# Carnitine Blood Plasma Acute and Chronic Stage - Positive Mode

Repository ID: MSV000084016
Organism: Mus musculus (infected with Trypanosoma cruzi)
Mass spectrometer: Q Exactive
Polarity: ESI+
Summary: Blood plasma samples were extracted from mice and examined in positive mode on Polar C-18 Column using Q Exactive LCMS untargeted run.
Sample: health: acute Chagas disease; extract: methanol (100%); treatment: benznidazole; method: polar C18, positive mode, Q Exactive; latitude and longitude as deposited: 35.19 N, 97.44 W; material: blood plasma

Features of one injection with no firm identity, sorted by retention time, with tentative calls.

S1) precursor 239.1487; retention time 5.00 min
strong (>30%): 89.0602 [C4H9O2+ (piece *CCOCCO)] 133.0862 [C6H13O3+ (piece *CCOCCOCCO)]
medium (5-30%): 95.0862 [C7H11+] 117.9598 192.9115 210.9205 215.9276 239.1489 [C10H23O6+ (precursor)]
weak (<5%): 55.9352 57.0708 69.0705 71.8776 81.0704 [C6H9+] 105.0339 121.1016 221.1539 233.9387
Assignment: [M+H]+ of C10H22O6, probably pentaethylene glycol, OCCOCCOCCOCCOCCO.
Possible structures for C10H22O6 [M+H]+ (probability): pentaethylene glycol, OCCOCCOCCOCCOCCO (0.88); something else (0.12)

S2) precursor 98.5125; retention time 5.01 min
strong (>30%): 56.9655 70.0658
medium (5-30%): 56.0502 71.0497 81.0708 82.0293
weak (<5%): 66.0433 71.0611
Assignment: No confident match or formula.

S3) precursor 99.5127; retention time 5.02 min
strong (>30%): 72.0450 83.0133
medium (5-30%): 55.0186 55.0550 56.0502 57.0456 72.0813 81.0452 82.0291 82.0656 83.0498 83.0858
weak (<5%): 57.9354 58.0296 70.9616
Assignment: Unassigned.

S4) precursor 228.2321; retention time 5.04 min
strong (>30%): 228.2319 [C14H30NO+ (precursor)]
medium (5-30%): 55.9351 57.0706 [C4H9+] 60.0451 [C2H6NO+] 128.9508 163.9403 186.9562
weak (<5%): 55.0549 69.0705 [C5H9+] 71.0861 [C5H11+] 72.9378 74.0607 81.0703 [C6H9+] 83.0861 85.1017 [C6H13+] 88.9688 90.9481 95.0858 [C7H11+] 105.9351 109.1012 [C8H13+] 113.9638 118.9428 123.9453 135.9456 146.9613 153.9554 163.9648 169.9775 181.9509 204.9668
Assignment: Ion C14H30NO+, likely [M+H]+ of C14H29NO; structure open.
Possible structures for C14H29NO [M+H]+ (probability): N-dodecylacetamide, CCCCCCCCCCCCNC(C)=O (0.16); CC(=O)NCCCCCCCCCC(C)C (in silico) (0.04); something else (0.80)

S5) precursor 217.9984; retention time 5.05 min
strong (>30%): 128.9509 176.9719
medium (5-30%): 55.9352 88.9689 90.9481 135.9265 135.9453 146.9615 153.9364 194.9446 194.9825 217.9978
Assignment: Reads as inorganic or metal-containing ion.

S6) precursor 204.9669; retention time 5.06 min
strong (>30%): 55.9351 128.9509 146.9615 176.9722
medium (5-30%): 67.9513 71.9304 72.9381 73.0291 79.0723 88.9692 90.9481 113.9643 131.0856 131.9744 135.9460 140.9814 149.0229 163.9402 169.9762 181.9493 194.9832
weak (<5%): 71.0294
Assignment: Reads as inorganic or metal-containing ion.

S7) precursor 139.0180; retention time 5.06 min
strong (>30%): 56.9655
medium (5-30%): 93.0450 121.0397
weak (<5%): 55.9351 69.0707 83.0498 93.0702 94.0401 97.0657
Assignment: Likely calcium adduct ion: CaC4H7N2O+. A better scan would help confirm this.

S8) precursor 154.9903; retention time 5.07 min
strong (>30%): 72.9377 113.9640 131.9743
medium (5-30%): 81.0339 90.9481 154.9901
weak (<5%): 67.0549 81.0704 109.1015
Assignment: Reads as inorganic or metal-containing ion.

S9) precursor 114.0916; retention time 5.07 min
strong (>30%): 114.0916 [C6H12NO+ (precursor)]
medium (5-30%): 68.0501 [C4H6N+] 69.0705 [C5H9+] 79.0548 [C6H7+] 96.0811 [C6H10N+]
weak (<5%): 55.0186 [C3H3O+] 67.0548 [C5H7+] 71.0862 [C5H11+] 72.0814 [C4H10N+] 72.9377 86.0609 [C4H8NO+] 86.0717 86.0969 [C5H12N+] 90.9481 91.0011 97.0653 [C6H9O+] 100.0061
Assignment: Tentatively Caprolactam, OC1=NCCCCC1 (C6H11NO, [M+H]+).
Possible structures (probability): Caprolactam, OC1=NCCCCC1 as [M+H]+ (0.66); Aminocaproic acid, NCCCCCC(=O)O as [M+H-H2O]+ (0.04); something else (0.30)

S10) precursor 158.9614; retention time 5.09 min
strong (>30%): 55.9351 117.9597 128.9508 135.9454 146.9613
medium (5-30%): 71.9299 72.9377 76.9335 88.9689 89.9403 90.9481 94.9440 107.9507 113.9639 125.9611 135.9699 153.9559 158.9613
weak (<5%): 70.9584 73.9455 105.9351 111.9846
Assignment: Reads as inorganic or metal-containing ion.

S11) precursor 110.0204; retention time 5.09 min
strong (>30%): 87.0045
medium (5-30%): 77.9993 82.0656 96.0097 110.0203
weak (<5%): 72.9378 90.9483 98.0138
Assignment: Likely magnesium adduct ion: MgC2H4N3O+. A better scan would help confirm this.

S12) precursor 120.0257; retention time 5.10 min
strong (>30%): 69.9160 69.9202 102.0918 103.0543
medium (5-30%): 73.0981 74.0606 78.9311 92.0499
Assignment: Unknown.

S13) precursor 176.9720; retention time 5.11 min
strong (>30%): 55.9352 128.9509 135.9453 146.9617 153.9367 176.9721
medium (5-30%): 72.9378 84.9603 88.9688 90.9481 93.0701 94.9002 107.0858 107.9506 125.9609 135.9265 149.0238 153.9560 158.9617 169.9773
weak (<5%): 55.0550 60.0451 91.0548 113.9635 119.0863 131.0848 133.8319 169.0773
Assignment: Reads as inorganic or metal-containing ion.

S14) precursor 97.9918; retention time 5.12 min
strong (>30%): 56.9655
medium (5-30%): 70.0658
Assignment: Reads as inorganic or metal-containing ion.

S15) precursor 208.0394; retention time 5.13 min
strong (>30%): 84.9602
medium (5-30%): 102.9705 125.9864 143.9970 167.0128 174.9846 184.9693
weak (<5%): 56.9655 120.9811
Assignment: Likely calcium adduct ion: CaC7H10N3O2+.

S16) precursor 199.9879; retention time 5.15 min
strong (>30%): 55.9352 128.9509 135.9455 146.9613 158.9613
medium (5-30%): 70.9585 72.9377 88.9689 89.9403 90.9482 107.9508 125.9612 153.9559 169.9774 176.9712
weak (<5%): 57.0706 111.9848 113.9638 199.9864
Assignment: Reads as inorganic or metal-containing ion.
